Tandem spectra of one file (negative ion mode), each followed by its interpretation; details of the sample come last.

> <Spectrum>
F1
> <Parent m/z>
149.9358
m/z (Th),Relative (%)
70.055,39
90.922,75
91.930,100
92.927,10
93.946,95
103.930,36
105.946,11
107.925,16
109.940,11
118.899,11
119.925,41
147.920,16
Reads as inorganic or metal-containing ion. tR 1612 s. Energy setting: 21.5.

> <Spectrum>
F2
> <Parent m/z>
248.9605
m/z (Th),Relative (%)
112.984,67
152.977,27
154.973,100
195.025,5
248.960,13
Reads as inorganic or metal-containing ion. tR 1612 s. Energy setting: 21.5.

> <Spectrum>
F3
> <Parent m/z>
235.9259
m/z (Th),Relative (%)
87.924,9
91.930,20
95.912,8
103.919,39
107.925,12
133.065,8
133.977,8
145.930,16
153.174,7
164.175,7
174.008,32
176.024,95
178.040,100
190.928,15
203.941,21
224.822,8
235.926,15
Reads as inorganic or metal-containing ion. tR 1612 s. Energy setting: 21.5.

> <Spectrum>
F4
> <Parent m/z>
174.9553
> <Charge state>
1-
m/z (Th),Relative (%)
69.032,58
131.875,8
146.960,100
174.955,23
Reads as inorganic or metal-containing ion. tR 1612 s. Energy setting: 21.5.

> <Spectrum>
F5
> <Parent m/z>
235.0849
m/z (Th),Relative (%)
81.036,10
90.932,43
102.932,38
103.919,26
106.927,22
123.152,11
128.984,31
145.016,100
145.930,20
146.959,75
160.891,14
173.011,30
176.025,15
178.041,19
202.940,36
Reads as inorganic or metal-containing ion. This scan alone may not settle the call. tR 1612 s. Energy setting: 21.5.

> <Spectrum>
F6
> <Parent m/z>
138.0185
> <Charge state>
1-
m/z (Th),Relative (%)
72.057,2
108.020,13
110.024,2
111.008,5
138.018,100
Reads as inorganic or metal-containing ion. This scan alone may not settle the call. tR 1613 s. Energy setting: 21.5.

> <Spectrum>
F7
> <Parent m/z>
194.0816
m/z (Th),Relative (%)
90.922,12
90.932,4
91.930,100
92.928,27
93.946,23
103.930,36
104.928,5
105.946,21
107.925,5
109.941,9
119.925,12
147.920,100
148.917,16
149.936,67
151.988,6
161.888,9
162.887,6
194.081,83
Reads as inorganic or metal-containing ion. The spectrum may be mixed. tR 1613 s. Energy setting: 21.5.

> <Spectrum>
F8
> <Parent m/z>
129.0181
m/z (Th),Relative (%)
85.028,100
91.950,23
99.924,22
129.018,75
Reads as inorganic or metal-containing ion. This scan alone may not settle the call. The spectrum may be mixed. tR 1613 s. Energy setting: 21.5.

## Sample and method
Sample origin: Solanum lycopersicum
Mass spectrometer: Thermo Q Exactive Plus Orbitrap
Preparation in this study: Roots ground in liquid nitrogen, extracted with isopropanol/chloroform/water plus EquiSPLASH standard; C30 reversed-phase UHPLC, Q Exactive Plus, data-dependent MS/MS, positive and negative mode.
Strain: Moneymaker
Extract: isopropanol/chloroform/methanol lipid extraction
Method: C30 reversed phase, negative mode
Material: roots
Treatment: hypoxia (48 h waterlogging)
Title: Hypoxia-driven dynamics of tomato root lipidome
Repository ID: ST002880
